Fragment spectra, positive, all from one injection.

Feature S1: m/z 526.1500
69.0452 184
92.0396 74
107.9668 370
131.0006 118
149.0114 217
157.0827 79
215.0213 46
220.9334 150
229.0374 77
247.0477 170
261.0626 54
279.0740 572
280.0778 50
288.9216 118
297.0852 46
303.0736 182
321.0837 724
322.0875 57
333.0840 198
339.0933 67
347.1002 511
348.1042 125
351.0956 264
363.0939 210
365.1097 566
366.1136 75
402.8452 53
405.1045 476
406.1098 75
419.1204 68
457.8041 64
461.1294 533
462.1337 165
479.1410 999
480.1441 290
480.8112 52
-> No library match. No confident formula. Fragments with one fitting formula: 69.0452 C3H5N2+. Retention 7.6 min.

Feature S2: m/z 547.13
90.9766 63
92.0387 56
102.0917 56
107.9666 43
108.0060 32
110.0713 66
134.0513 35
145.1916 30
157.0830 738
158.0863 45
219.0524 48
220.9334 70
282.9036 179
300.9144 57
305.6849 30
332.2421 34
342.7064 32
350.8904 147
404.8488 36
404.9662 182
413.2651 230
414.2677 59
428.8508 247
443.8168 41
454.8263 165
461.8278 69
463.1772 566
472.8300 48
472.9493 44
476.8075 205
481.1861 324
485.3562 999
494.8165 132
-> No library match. No confident formula. Fragments with one fitting formula: 110.0713 C5H8N3+, 102.0917 C5H12NO+. Retention 7.8 min.

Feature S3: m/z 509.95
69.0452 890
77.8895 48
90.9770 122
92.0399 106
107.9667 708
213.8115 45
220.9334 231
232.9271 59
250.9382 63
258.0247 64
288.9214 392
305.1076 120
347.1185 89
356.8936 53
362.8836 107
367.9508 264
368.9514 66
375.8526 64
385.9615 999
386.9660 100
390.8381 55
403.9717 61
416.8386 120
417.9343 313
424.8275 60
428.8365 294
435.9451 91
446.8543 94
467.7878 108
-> Likely inorganic or metal-containing ion. Retention 8.0 min.

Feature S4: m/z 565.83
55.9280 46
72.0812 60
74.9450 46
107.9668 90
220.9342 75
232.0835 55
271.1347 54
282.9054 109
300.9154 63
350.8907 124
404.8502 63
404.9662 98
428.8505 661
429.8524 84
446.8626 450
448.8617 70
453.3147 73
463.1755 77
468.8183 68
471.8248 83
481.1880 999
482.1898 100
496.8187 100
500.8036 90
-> Likely inorganic or metal-containing ion. Retention 8.0 min.

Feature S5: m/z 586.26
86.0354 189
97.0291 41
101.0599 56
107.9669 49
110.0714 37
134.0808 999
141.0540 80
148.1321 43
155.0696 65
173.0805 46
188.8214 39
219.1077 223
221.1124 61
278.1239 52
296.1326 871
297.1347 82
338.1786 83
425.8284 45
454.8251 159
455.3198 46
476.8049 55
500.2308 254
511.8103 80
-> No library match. No confident formula. Fragments with one fitting formula: 134.0808 C5H12NO3+, 101.0599 C5H9O2+. Retention 7.4 min.

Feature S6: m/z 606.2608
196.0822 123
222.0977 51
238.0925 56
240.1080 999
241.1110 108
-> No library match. No confident formula. Retention 7.8 min.

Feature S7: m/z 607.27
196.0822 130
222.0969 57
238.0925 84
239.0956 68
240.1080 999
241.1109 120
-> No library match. No confident formula. Retention 7.7 min.

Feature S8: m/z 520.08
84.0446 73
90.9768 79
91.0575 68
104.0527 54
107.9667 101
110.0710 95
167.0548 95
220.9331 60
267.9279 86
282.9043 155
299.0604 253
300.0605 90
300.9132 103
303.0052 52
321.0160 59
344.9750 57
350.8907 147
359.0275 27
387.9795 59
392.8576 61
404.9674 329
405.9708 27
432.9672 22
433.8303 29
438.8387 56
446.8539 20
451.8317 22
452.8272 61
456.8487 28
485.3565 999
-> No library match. No confident formula. Fragments with one fitting formula: 110.0710 C5H8N3+, 84.0446 C4H6NO+. Retention 8.0 min.

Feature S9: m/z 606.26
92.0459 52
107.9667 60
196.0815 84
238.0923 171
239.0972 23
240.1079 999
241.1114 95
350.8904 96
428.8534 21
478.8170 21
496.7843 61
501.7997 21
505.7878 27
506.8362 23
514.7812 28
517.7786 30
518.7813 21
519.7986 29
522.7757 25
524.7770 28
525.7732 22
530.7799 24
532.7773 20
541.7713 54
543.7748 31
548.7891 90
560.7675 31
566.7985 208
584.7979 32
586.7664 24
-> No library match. No confident formula. Retention 6.7 min.

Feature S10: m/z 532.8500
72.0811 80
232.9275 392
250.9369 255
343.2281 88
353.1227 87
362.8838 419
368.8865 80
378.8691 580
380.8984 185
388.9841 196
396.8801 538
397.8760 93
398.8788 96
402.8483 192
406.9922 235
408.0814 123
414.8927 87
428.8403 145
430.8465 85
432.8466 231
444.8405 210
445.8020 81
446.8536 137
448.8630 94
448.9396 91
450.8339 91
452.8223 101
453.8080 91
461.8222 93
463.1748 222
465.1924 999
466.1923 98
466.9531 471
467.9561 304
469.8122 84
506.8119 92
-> Likely inorganic or metal-containing ion. Retention 8.0 min.

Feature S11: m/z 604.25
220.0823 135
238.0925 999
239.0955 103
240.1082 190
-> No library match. No confident formula. Retention 7.5 min.

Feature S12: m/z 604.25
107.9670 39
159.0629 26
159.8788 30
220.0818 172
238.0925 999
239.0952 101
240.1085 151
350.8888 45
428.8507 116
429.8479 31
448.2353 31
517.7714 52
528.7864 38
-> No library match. No confident formula. Retention 6.4 min.

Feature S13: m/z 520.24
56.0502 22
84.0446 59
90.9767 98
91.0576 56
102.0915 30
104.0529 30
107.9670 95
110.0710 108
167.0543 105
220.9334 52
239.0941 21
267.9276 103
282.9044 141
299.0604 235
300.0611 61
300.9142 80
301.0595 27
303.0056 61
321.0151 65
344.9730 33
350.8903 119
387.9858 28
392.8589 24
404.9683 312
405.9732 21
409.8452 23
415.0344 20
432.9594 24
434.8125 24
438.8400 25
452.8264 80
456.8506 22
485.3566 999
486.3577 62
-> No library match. No confident formula. Fragments with one fitting formula: 110.0710 C5H8N3+, 84.0446 C4H6NO+. Retention 8.0 min.

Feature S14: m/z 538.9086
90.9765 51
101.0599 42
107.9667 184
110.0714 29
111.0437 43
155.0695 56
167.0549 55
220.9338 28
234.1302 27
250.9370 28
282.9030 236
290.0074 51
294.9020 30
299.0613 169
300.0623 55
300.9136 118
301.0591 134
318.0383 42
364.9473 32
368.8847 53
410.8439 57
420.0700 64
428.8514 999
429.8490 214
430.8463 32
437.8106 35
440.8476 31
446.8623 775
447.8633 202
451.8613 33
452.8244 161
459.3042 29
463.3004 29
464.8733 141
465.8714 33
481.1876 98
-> Likely inorganic or metal-containing ion. Retention 7.8 min.

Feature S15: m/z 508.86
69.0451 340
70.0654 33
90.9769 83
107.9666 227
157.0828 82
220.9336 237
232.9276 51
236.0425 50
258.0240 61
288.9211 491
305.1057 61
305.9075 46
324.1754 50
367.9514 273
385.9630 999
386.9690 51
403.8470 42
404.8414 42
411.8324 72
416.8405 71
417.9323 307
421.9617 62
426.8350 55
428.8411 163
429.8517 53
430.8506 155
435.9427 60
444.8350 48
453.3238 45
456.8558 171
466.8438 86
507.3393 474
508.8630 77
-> Likely inorganic or metal-containing ion. Retention 8.1 min.

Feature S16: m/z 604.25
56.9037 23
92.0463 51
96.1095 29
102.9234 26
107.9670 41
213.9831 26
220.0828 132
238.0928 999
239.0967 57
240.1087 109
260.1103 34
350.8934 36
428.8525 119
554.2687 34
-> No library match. No confident formula. Retention 5.6 min.

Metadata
Species: Nostoc punctiforme
Acquired on: Q Exactive
Preparation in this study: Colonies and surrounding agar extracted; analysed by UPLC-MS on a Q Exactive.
Genotype: pks2 knockout
Extract: colony and surrounding agar
Strain: ATCC 29133 (PCC 73102)
Project: Nostoc punctiforme ATCC 29133
Accession: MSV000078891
